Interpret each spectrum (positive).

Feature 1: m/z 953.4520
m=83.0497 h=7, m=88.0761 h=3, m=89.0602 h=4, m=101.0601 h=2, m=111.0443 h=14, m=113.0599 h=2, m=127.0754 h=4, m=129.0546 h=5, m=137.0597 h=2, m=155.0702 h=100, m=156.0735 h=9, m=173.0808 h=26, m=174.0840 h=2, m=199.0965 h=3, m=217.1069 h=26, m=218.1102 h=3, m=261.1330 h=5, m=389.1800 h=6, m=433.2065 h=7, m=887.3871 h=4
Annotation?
Tentative composition C44H73O22+. Another ion of the same compound would help confirm this. Estimated probability 0.56. Observed at 5.5 min.

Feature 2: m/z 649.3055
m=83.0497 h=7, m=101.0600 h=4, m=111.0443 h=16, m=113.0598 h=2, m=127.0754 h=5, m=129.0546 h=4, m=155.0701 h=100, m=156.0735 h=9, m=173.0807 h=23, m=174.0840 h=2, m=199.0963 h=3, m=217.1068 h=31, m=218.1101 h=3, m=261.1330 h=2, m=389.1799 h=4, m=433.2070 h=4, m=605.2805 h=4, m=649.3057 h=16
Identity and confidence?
Peaks explained: 217.1068 C10H17O5+, 173.0807 C8H13O4+, 111.0443 C6H7O2+. Tentative composition C30H49O15+. Estimated probability 0.66. Observed at 5.5 min.
Chance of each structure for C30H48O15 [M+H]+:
O=C1CCCCC(=O)OCCOCCOC(=O)CCCCC(=O)OCCOCCOC(=O)CCCCC(=O)OCCOCCO1 (in silico) (0.22)
other (0.78)

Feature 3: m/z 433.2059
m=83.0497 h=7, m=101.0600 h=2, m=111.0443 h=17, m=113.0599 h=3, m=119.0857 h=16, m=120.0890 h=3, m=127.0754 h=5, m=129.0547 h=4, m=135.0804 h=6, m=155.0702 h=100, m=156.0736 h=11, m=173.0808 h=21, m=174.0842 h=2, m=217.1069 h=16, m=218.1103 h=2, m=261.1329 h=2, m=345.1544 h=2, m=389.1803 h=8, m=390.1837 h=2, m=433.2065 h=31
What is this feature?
Fragment formulas: 173.0808 C8H13O4+, 111.0443 C6H7O2+. [M+H]+ of C20H32O10; best candidate, uncertain: 1,4,7,14,17,20-hexaoxacyclohexacosane-8,13,21,26-tetrone, O=C1CCCCC(=O)OCCOCCOC(=O)CCCCC(=O)OCCOCCO1. Likely class: Carboxylic acids and derivatives. Estimated probability 0.66. Observed at 5.3 min.
Chance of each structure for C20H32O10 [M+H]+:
1,4,7,14,17,20-hexaoxacyclohexacosane-8,13,21,26-tetrone, O=C1CCCCC(=O)OCCOCCOC(=O)CCCCC(=O)OCCOCCO1 (0.66)
other (0.34)

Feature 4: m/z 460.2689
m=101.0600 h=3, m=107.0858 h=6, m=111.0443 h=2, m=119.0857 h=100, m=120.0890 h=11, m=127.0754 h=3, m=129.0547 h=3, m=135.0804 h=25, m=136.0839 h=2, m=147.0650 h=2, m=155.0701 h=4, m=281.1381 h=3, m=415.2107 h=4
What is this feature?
Tentative composition C26H38NO6+. A better scan would help confirm this. Estimated probability 0.80. Observed at 5.3 min.

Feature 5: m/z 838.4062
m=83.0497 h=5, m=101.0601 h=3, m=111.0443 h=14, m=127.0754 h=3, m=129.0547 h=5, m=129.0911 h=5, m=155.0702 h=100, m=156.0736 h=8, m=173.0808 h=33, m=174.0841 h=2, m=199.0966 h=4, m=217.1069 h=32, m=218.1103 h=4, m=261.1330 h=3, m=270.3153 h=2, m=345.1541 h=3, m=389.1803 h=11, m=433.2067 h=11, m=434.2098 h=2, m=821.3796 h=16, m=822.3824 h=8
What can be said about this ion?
Neutral losses: NH3 to 821.3796. C38H64NO19+; most likely C38H60O19 as [M+NH4]+. No structure assigned. Estimated probability 0.89. Observed at 5.6 min.

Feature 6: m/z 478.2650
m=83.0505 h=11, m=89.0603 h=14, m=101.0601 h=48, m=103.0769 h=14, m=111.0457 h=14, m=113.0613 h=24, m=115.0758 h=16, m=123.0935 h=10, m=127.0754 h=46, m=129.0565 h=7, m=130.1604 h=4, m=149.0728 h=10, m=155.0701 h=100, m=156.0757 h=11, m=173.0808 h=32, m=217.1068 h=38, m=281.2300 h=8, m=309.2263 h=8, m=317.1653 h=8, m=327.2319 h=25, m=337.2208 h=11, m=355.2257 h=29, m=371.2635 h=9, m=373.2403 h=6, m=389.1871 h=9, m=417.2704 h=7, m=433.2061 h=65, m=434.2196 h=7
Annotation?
Neutral losses: C2H7N to 433.2061. By mass alone: 123.0935 C7H11N2+, 113.0613 C6H9O2+, 111.0457 C6H7O2+, 103.0769 C5H11O2+, 89.0603 C4H9O2+, 83.0505 C5H7O+. Observed at 5.3 min.

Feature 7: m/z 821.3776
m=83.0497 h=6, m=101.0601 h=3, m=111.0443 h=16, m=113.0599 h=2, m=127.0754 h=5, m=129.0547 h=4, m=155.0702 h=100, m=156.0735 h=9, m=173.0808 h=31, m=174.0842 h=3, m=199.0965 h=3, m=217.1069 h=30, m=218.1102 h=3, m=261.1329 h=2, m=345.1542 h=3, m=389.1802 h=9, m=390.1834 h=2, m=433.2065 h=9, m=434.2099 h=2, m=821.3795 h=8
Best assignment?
Peaks explained: 217.1069 C10H17O5+, 173.0808 C8H13O4+. Tentative composition C38H61O19+. Estimated probability 0.58. Observed at 5.6 min.
Chance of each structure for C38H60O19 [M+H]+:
O=C1CCCCC(=O)OCCOCCOC(=O)CCCCC(=O)OCCOC(=O)CCCCC(=O)OCCOCCOC(=O)CCCCC(=O)OCCOCCO1 (in silico) (0.18)
other (0.82)

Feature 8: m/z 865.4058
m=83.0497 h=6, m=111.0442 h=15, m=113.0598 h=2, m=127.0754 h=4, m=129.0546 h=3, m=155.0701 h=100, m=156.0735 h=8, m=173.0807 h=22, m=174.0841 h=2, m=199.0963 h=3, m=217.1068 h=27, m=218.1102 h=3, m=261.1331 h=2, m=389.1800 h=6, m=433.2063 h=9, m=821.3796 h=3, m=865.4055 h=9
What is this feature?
Fragment formulas: 217.1068 C10H17O5+, 173.0807 C8H13O4+. Tentative composition C40H65O20+. Estimated probability 0.81. Observed at 5.5 min.

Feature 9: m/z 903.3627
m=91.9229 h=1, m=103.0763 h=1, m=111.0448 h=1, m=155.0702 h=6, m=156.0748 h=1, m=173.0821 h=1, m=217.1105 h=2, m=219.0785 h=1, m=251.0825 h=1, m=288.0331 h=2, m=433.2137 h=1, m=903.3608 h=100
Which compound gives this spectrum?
C40H64KO20+; most likely C40H64O20 as [M+K]+. No structure assigned. Another ion of the same compound would help confirm this. Estimated probability 0.81. Observed at 5.5 min.

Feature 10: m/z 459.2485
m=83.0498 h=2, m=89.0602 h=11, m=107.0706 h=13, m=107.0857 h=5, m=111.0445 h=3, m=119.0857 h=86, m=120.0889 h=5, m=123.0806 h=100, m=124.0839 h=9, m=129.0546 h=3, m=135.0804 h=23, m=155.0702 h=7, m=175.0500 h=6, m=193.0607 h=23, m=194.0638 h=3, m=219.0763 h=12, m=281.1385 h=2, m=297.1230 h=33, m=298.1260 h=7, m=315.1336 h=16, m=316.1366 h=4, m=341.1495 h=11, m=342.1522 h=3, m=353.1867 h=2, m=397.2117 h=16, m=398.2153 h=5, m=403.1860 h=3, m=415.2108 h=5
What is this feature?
C25H35N2O6+; most likely C25H34N2O6 as [M+H]+. No structure assigned. Estimated probability 0.88. Observed at 5.4 min.

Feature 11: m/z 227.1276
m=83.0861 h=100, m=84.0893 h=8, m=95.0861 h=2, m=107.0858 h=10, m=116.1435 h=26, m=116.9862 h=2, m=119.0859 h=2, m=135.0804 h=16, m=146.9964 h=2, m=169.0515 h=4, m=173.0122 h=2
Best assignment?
Main product ions: 135.0804 C9H11O+, 107.0858 C8H11+, 83.0861 C6H11+. [M+H]+ of C12H18O4; best candidate, uncertain: 1,6-Bis(acryloyloxy)hexane, C=CC(=O)OCCCCCCOC(=O)C=C. Estimated probability 0.60. Observed at 5.3 min.
Chance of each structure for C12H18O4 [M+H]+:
1,6-Bis(acryloyloxy)hexane, C=CC(=O)OCCCCCCOC(=O)C=C (0.60)
other (0.40)

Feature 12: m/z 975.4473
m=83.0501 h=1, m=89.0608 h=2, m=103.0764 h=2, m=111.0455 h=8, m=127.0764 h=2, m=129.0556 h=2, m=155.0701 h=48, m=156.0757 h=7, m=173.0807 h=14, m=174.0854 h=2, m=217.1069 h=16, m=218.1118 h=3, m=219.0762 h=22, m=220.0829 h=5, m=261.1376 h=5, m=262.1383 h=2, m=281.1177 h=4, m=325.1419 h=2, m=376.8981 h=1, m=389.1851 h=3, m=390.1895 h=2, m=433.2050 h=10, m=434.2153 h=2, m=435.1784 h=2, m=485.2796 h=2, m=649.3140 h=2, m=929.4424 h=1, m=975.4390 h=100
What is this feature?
Tentative composition C44H72NaO22+. Another ion of the same compound would help confirm this. Estimated probability 0.70. Observed at 5.5 min.

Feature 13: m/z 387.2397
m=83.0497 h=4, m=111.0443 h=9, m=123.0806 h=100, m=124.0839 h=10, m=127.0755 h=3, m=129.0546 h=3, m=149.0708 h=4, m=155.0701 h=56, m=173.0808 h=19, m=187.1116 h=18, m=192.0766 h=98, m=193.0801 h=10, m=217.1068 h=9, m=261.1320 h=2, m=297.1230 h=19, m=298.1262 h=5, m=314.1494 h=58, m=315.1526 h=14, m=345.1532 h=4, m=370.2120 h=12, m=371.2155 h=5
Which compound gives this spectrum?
Neutral losses: NH3 to 370.2120. Tentative composition C21H31N4O3+. Estimated probability 0.75. Observed at 5.4 min.

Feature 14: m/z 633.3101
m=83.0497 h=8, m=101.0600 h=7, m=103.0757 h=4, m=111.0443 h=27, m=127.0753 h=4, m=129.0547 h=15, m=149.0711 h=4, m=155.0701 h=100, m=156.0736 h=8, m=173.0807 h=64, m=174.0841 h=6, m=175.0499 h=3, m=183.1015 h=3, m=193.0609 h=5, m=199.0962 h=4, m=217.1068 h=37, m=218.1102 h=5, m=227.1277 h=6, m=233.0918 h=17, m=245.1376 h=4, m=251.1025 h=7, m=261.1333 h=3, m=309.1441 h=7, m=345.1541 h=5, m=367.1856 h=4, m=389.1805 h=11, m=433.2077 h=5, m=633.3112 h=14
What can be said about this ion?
Fragments: 217.1068 C10H17O5+, 173.0807 C8H13O4+. Tentative composition C30H49O14+. Estimated probability 0.69. Observed at 5.4 min.

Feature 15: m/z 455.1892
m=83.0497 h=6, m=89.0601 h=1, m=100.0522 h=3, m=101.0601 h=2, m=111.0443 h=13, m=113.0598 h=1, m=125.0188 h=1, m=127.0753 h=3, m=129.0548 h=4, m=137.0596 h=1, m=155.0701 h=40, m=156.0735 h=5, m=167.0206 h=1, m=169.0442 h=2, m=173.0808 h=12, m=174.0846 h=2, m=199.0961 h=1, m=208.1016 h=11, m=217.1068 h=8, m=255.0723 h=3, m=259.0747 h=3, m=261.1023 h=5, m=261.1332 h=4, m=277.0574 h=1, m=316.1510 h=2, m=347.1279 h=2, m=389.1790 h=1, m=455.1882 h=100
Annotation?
[2M+Na]+ of C10H16O5; best candidate, uncertain: Lactone G (AA-DEG), O=C1CCCCC(=O)OCCOCCO1. Another ion of the same compound would help confirm this. Estimated probability 0.58. Observed at 5.5 min.

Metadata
Source: Homo sapiens
Acquired on: Q Exactive
Preparation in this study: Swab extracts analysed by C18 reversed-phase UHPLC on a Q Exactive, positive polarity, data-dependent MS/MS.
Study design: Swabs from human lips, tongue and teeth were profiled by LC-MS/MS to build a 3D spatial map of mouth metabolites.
Method: C18 RP-UHPLC, Q Exactive, positive mode
Material: mouth swab
Project: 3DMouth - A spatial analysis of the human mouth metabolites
Keywords: Human, Swab, Mouth, Teeth
